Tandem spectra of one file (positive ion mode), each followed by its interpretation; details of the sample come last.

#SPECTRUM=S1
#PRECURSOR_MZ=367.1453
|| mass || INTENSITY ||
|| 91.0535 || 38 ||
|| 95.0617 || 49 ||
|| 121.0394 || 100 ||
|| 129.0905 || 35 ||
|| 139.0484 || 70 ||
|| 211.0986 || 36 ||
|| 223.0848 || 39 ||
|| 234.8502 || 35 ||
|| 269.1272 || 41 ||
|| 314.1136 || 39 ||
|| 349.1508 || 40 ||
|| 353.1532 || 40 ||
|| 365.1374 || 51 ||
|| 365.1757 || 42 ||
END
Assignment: Small ions: 95.0617 C5H7N2+. Observed at 2.4 min.

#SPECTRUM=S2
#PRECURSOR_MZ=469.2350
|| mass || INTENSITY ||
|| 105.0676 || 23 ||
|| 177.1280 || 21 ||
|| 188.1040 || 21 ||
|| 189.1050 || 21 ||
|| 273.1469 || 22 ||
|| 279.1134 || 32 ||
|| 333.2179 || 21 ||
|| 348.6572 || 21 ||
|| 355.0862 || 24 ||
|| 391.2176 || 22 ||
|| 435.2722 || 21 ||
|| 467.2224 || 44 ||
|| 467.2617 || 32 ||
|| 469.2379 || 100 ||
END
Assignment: Best ion formula, uncertain: C26H38KO5+. Another ion of the same compound would help confirm this. Observed at 4.5 min.

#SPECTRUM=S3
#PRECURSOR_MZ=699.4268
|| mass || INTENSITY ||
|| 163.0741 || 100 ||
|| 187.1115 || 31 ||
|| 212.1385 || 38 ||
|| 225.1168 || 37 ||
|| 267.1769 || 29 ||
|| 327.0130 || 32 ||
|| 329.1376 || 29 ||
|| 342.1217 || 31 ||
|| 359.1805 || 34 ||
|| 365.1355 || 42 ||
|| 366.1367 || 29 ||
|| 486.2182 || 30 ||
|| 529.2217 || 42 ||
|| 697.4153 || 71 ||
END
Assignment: Candidate ion formulas, none certain: C42H56FN4O4+ (score 0.18, explains 100%). Observed at 6.0 min.

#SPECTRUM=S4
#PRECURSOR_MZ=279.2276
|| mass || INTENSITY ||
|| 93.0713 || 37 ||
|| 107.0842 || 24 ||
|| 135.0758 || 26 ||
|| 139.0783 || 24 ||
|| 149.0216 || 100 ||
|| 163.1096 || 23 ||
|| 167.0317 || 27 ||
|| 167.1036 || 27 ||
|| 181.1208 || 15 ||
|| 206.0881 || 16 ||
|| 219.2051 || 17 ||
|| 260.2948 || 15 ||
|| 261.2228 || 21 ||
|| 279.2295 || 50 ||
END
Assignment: Neutral losses: C2H4O2 to 219.2051. Observed at 6.3 min.

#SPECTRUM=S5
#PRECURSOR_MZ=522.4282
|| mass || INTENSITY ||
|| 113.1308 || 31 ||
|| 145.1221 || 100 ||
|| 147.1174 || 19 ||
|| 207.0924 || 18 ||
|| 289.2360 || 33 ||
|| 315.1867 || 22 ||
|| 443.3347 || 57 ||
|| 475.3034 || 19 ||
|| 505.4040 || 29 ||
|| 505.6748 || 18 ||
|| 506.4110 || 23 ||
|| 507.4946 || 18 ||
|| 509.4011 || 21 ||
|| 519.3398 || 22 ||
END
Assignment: Candidate ion formulas, none certain: C30H56N3O4+ (score 0.35, explains 65%). Neutral losses: NH3 to 505.4040. Small ions: 113.1308 C8H17+. Observed at 6.9 min.

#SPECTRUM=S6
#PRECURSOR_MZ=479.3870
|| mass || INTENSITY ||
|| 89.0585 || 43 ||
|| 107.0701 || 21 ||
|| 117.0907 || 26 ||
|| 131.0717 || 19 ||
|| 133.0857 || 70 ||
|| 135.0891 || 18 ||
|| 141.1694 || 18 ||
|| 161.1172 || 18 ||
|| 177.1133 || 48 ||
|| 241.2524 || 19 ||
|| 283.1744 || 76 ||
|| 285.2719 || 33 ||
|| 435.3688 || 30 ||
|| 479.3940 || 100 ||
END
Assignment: Small ions: 107.0701 C4H11O3+, 89.0585 C4H9O2+. Often a marker: 89.0585 (polyethylene glycol unit); isomers are possible. Observed at 7.3 min.

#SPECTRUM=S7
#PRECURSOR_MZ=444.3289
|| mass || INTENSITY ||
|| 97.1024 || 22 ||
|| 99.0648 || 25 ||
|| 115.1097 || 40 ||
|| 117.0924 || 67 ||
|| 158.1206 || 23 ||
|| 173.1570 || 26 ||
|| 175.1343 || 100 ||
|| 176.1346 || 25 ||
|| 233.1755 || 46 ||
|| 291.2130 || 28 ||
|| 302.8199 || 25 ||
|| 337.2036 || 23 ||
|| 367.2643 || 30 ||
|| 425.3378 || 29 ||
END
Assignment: Small ions: 99.0648 C3H7N4+, 97.1024 C7H13+. Observed at 7.8 min.

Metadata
Organism or sample type: Homo sapiens
Instrument: maXis
Study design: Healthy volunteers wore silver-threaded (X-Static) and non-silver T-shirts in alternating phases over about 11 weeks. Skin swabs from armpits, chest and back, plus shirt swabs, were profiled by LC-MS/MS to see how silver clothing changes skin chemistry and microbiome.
Sample: method: reverse phase C18, positive ESI, Maxis Impact II; clinical group: healthy; time: Week 4; material: skin swab, lower back
Project: Lululemon clothes study
